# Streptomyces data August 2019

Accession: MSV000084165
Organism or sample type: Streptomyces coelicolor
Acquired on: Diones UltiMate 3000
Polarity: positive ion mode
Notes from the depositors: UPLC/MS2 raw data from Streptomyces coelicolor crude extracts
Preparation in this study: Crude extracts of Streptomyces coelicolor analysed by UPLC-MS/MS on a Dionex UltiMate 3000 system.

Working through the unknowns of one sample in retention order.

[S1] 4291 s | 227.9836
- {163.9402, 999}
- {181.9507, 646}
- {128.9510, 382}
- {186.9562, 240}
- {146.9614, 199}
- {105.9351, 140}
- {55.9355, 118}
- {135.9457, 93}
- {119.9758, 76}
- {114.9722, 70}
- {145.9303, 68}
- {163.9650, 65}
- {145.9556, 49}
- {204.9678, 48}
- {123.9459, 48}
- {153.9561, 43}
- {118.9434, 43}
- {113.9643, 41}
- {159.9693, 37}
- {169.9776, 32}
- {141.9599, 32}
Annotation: Reads as inorganic or metal-containing ion. (p = 0.80)

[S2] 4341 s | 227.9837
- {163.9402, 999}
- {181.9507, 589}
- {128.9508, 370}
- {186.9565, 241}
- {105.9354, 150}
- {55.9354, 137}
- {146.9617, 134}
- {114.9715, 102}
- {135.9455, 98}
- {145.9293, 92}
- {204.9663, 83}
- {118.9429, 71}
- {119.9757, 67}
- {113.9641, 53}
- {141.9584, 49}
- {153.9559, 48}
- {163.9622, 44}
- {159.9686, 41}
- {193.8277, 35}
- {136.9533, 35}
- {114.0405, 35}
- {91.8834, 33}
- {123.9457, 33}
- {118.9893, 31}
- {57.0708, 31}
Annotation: Reads as inorganic or metal-containing ion. (p = 0.80)

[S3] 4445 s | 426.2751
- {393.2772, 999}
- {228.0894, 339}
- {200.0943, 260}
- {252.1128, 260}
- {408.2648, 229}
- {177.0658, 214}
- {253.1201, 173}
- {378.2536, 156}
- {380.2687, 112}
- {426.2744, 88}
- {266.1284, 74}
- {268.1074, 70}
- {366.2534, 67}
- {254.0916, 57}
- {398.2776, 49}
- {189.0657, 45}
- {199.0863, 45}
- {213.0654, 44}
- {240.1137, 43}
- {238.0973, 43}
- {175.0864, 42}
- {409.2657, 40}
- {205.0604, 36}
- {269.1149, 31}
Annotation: Tentative composition C25H36N3O3+. This ion alone may not settle the call. (p = 0.53).
Annotated peaks: 175.0864 C10H11N2O+ | 177.0658 C9H9N2O2+ | 189.0657 C10H9N2O2+ | 199.0863 C12H11N2O+ | 200.0943 C12H12N2O+• | 213.0654 C12H9N2O2+ | 228.0894 C13H12N2O2+• | 238.0973 C14H12N3O+ | 240.1137 C14H14N3O+ | 252.1128 C15H14N3O+ | 253.1201 C15H15N3O+• | 254.0916 C14H12N3O2+ | 266.1284 C16H16N3O+ | 268.1074 C15H14N3O2+ | 366.2534 C23H32N3O+ (C2H4O2 lost) | 378.2536 C24H32N3O+ (CH4O2 lost) | 380.2687 C24H34N3O+ (CH2O2 lost) | 408.2648 C25H34N3O2+ (H2O lost) | 426.2744 C25H36N3O3+ (precursor)

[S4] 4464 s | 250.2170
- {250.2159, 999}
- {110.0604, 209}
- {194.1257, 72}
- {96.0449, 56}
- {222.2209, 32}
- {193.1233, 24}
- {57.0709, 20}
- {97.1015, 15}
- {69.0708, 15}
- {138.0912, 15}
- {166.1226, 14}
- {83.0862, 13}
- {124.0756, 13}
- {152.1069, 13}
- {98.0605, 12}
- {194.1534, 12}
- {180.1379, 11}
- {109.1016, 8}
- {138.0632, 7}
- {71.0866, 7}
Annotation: C16H28NO+; most likely C16H27NO as [M+H]+. No structure assigned. A better scan would help confirm this. (p = 0.86).
Annotated peaks: 57.0709 C4H9+ | 69.0708 C5H9+ | 83.0862 C6H11+ | 96.0449 C5H6NO+ | 97.1015 C7H13+ | 98.0605 C5H8NO+ | 110.0604 C6H8NO+ | 124.0756 C7H10NO+ | 138.0912 C8H12NO+ | 152.1069 C9H14NO+ (C7H14 lost) | 166.1226 C10H16NO+ (C6H12 lost) | 180.1379 C11H18NO+ (C5H10 lost) | 194.1534 C12H20NO+ (C4H8 lost) | 222.2209 C15H28N+ (CO lost) | 250.2159 C16H28NO+ (precursor)

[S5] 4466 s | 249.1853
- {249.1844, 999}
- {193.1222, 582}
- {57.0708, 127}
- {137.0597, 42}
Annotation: Likely 3',5'-Bis(tert-butyl)-4'-hydroxyacetophenone, CC(=O)c1cc(C(C)(C)C)c(O)c(C(C)(C)C)c1 (C16H24O2, [M+H]+). (p = 0.76).
Annotated peaks: 57.0708 C4H9+ | 137.0597 C8H9O2+ | 193.1222 C12H17O2+ (C4H8 lost) | 249.1844 C16H25O2+ (precursor)
Chance of each structure for C16H24O2 [M+H]+: 0.76 3',5'-Bis(tert-butyl)-4'-hydroxyacetophenone, CC(=O)c1cc(C(C)(C)C)c(O)c(C(C)(C)C)c1 | 0.03 1-(3,5-ditert-butyl-2-hydroxyphenyl)ethanone, CC(=O)c1cc(C(C)(C)C)cc(C(C)(C)C)c1O | 0.03 7-tert-butyl-2,2,8-trimethyl-3,4-dihydrochromen-6-ol, Cc1c2c(cc(O)c1C(C)(C)C)CCC(C)(C)O2 | 0.18 other

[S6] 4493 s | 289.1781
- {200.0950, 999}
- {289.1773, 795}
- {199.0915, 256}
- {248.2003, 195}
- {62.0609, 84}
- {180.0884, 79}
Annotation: Tentative composition C16H26NaO3+. This ion alone may not settle the call. Much of the strong signal is not assigned to this ion.

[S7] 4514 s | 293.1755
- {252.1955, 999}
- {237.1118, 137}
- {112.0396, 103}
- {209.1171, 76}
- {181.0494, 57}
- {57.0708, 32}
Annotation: Ion formula C17H25O4+; adduct and structure open. A better scan would help confirm this. Much of the strong signal is not assigned to this ion.

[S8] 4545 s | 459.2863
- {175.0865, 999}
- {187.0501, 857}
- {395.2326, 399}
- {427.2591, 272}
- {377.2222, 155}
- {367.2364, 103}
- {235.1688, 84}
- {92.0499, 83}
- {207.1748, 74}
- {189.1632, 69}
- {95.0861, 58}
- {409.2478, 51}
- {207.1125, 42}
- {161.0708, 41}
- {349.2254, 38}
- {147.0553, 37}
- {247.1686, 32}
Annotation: C26H39N2O5+; most likely C26H38N2O5 as [M+H]+. No structure assigned. (p = 0.84).
Annotated peaks: 92.0499 C6H6N+ | 95.0861 C7H11+ | 161.0708 C9H9N2O+ | 175.0865 C10H11N2O+ | 187.0501 C10H7N2O2+ | 189.1632 C14H21+ | 207.1125 C11H15N2O2+ | 207.1748 C14H23O+ | 235.1688 C15H23O2+ | 367.2364 C20H33NO5+• | 377.2222 C24H29N2O2+ (C2H10O3 lost) | 395.2326 C24H31N2O3+ (C2H8O2 lost) | 409.2478 C25H33N2O3+ (CH6O2 lost) | 427.2591 C25H35N2O4+ (CH4O lost)

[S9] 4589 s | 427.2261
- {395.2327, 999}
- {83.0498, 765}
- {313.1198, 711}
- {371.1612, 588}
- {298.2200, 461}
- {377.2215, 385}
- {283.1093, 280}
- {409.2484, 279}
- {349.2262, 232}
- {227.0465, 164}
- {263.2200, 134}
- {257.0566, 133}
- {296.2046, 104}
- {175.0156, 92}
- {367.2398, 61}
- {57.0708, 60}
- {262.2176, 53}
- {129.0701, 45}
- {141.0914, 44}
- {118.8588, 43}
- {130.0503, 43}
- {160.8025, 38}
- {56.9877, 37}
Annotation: Tentative composition C22H36O6P+. (p = 0.56).
Annotated peaks: 57.0708 C4H9+ | 83.0498 C5H7O+ | 129.0701 C10H9+ | 141.0914 C8H13O2+ | 175.0156 C6H8O4P+ | 227.0465 C10H12O4P+ | 257.0566 C11H14O5P+ | 283.1093 C14H20O4P+ | 313.1198 C15H22O5P+ | 371.1612 C18H28O6P+ (C4H8 lost)

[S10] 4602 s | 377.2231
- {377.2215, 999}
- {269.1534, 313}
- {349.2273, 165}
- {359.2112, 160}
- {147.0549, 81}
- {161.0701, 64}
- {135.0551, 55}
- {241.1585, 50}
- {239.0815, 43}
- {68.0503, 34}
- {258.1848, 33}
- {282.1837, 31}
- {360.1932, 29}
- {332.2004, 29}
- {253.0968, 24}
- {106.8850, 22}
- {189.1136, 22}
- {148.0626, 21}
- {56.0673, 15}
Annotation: Tentative composition C24H29N2O2+. A better scan would help confirm this. (p = 0.72).
Annotated peaks: 68.0503 C4H6N+ | 135.0551 C7H7N2O+ | 147.0549 C8H7N2O+ | 239.0815 C14H11N2O2+ | 241.1585 C17H21O+ | 253.0968 C15H13N2O2+ | 258.1848 C17H24NO+ | 269.1534 C18H21O2+ | 332.2004 C23H26NO+ (CH3NO lost) | 349.2273 C23H29N2O+ (CO lost) | 359.2112 C24H27N2O+ (H2O lost) | 377.2215 C24H29N2O2+ (precursor)

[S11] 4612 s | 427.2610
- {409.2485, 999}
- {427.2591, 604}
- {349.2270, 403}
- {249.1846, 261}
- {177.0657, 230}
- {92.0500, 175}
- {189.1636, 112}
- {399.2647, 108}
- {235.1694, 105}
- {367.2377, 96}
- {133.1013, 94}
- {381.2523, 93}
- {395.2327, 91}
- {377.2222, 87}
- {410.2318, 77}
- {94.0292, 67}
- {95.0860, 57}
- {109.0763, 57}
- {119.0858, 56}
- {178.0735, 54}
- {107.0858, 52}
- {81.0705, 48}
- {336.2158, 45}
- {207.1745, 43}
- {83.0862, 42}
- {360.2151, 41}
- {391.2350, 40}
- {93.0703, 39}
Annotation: Tentative composition C25H35N2O4+. (p = 0.86).
Annotated peaks: 81.0705 C6H9+ | 83.0862 C6H11+ | 92.0500 C6H6N+ | 94.0292 C5H4NO+ | 95.0860 C7H11+ | 107.0858 C8H11+ | 109.0763 C6H9N2+ | 119.0858 C9H11+ | 133.1013 C10H13+ | 177.0657 C9H9N2O2+ | 189.1636 C14H21+ | 207.1745 C14H23O+ | 235.1694 C15H23O2+ | 249.1846 C16H25O2+ | 349.2270 C23H29N2O+ (C2H6O3 lost) | 367.2377 C23H31N2O2+ (C2H4O2 lost) | 377.2222 C24H29N2O2+ (CH6O2 lost) | 395.2327 C24H31N2O3+ (CH4O lost) | 399.2647 C24H35N2O3+ (CO lost) | 409.2485 C25H33N2O3+ (H2O lost) | 410.2318 C25H32NO4+ (NH3 lost) | 427.2591 C25H35N2O4+ (precursor)

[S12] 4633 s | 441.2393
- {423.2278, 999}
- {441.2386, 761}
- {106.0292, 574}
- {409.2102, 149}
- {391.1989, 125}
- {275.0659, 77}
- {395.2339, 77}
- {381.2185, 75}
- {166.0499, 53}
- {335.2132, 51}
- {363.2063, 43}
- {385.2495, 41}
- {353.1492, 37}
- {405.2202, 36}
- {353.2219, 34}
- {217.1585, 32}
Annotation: Tentative composition C25H33N2O5+. (p = 0.85).
Annotated peaks: 106.0292 C6H4NO+ | 166.0499 C8H8NO3+ | 275.0659 C13H11N2O5+ | 335.2132 C22H27N2O+ | 363.2063 C23H27N2O2+ (C2H6O3 lost) | 381.2185 C23H29N2O3+ (C2H4O2 lost) | 385.2495 C23H33N2O3+ (C2O2 lost) | 395.2339 C24H31N2O3+ (CH2O2 lost) | 423.2278 C25H31N2O4+ (H2O lost) | 441.2386 C25H33N2O5+ (precursor)

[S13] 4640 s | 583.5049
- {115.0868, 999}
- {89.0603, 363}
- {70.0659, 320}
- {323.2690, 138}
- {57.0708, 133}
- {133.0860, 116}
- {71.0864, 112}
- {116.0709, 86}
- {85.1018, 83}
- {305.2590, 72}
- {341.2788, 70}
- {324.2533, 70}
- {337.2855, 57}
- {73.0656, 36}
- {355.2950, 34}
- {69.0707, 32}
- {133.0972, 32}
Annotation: Tentatively CCCCCCCCCCCCCCC(=O)OC(CCCCCC)CCCCCCC(=O)NC(CCCN)C(=O)O or a related isomer (C34H66N2O5, [M+H]+). (p = 0.52).
Annotated peaks: 57.0708 C4H9+ | 70.0659 C4H8N+ | 71.0864 C5H11+ | 85.1018 C6H13+ | 115.0868 C5H11N2O+ | 116.0709 C5H10NO2+ | 305.2590 C19H33N2O+ | 323.2690 C19H35N2O2+ | 324.2533 C19H34NO3+ | 337.2855 C20H37N2O2+ | 341.2788 C19H37N2O3+
Chance of each structure for C34H66N2O5 [M+H]+: 0.15 CCCCCCCCCCCCCCC(=O)OC(CCCCCC)CCCCCCC(=O)NC(CCCN)C(=O)O | 0.05 CCCCCCCCCCCC(CC(=O)NC(CCCN)C(=O)O)OC(=O)CCCCCCCCCCCC(C)C (in silico) | 0.80 other

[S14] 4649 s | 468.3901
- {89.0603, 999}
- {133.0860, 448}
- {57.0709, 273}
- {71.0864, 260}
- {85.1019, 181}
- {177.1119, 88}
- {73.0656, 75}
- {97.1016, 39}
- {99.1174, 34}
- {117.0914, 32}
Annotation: Tentatively Hexaethylene glycol monododecyl ether, CCCCCCCCCCCCOCCOCCOCCOCCOCCOCCO or a related isomer (C24H50O7, [M+NH4]+). (p = 0.56).
Annotated peaks: 57.0709 C4H9+ | 71.0864 C5H11+ | 73.0656 C4H9O+ | 85.1019 C6H13+
Chance of each structure for C24H50O7 [M+NH4]+: 0.56 Hexaethylene glycol monododecyl ether, CCCCCCCCCCCCOCCOCCOCCOCCOCCOCCO | 0.44 other

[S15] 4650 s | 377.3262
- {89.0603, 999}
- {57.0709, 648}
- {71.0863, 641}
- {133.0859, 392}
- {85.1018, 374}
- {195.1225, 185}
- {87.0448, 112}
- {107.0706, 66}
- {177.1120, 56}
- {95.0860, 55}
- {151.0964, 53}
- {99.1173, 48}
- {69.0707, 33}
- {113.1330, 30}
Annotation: Tentatively 2-[2-[2-(2-tridecoxyethoxy)ethoxy]ethoxy]ethanol, CCCCCCCCCCCCCOCCOCCOCCOCCO or a related isomer (C21H44O5, [M+H]+). (p = 0.58).
Annotated peaks: 57.0709 C4H9+ | 71.0863 C5H11+ | 85.1018 C6H13+ | 87.0448 C4H7O2+ | 95.0860 C7H11+ | 99.1173 C7H15+ | 107.0706 C4H11O3+ | 151.0964 C6H15O4+ | 195.1225 C8H19O5+
Chance of each structure for C21H44O5 [M+H]+: 0.58 2-[2-[2-(2-tridecoxyethoxy)ethoxy]ethoxy]ethanol, CCCCCCCCCCCCCOCCOCCOCCOCCO | 0.42 other

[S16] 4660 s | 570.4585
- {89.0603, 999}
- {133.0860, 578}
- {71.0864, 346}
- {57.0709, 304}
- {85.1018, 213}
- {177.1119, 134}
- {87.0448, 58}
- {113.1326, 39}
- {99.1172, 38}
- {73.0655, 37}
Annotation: Tentatively CCCCCCCCCCCCCOCCOCCOCCOCCOCCOCCOCCOCCO or a related isomer (C29H60O9, [M+NH4]+). Likely class: Organooxygen compounds. (p = 0.52).
Annotated peaks: 57.0709 C4H9+ | 71.0864 C5H11+ | 85.1018 C6H13+ | 87.0448 C4H7O2+ | 89.0603 C4H9O2+ | 133.0860 C6H13O3+ | 177.1119 C8H17O4+
Chance of each structure for C29H60O9 [M+NH4]+: 0.41 CCCCCCCCCCCCCOCCOCCOCCOCCOCCOCCOCCOCCO | 0.10 CC(C)CCCCCCCCCCOCCOCCOCCOCCOCCOCCOCCOCCO | 0.49 other

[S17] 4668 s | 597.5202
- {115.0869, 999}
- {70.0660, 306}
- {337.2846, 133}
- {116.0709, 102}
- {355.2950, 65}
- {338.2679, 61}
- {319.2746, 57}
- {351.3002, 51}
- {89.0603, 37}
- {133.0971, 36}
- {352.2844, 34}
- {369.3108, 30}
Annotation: C35H69N2O5+; most likely C35H68N2O5 as [M+H]+. No structure assigned. Likely class: Carboxylic acids and derivatives. (p = 1.00).
Annotated peaks: 70.0660 C4H8N+ | 115.0869 C5H11N2O+ | 116.0709 C5H10NO2+ | 319.2746 C20H35N2O+ | 337.2846 C20H37N2O2+ | 338.2679 C20H36NO3+ | 351.3002 C21H39N2O2+ | 355.2950 C20H39N2O3+
Chance of each structure for C35H68N2O5 [M+H]+: 0.10 CCCCCCCCCCCCC(CC(=O)NC(CCCN)C(=O)O)OC(=O)CCCCCCCCCCCC(C)C (in silico) | 0.05 CC(C)CCCCCCCCCCCC(=O)OC(CCCCCCCCCC(C)C)CC(=O)NC(CCCN)C(=O)O (in silico) | 0.03 CCCCCCCCCCCCCCC(=O)OC(CCCCCCC)CCCCCCC(=O)NC(CCCN)C(=O)O | 0.03 5-amino-2-(9-undecanoyloxynonadecanoylamino)pentanoic acid, CCCCCCCCCCC(=O)OC(CCCCCCCCCC)CCCCCCCC(=O)NC(CCCN)C(=O)O | 0.79 other

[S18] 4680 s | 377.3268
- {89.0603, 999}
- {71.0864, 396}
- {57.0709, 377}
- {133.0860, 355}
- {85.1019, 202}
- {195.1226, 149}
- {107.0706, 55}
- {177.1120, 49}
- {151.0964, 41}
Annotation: Tentatively 2-[2-[2-(2-tridecoxyethoxy)ethoxy]ethoxy]ethanol, CCCCCCCCCCCCCOCCOCCOCCOCCO or a related isomer (C21H44O5, [M+H]+). (p = 0.58).
Annotated peaks: 57.0709 C4H9+ | 71.0864 C5H11+ | 85.1019 C6H13+ | 107.0706 C4H11O3+ | 151.0964 C6H15O4+ | 195.1226 C8H19O5+
Chance of each structure for C21H44O5 [M+H]+: 0.58 2-[2-[2-(2-tridecoxyethoxy)ethoxy]ethoxy]ethanol, CCCCCCCCCCCCCOCCOCCOCCOCCO | 0.42 other

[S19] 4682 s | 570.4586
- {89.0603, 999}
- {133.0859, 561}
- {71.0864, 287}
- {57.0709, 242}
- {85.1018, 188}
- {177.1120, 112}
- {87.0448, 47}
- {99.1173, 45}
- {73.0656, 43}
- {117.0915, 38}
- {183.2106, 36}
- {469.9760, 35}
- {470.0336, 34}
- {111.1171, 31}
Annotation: Tentatively CCCCCCCCCCCCCOCCOCCOCCOCCOCCOCCOCCOCCO or a related isomer (C29H60O9, [M+NH4]+). (p = 0.52).
Annotated peaks: 57.0709 C4H9+ | 71.0864 C5H11+ | 73.0656 C4H9O+ | 85.1018 C6H13+ | 87.0448 C4H7O2+ | 89.0603 C4H9O2+ | 99.1173 C7H15+ | 133.0859 C6H13O3+ | 177.1120 C8H17O4+
Chance of each structure for C29H60O9 [M+NH4]+: 0.41 CCCCCCCCCCCCCOCCOCCOCCOCCOCCOCCOCCOCCO | 0.10 CC(C)CCCCCCCCCCOCCOCCOCCOCCOCCOCCOCCOCCO | 0.49 other
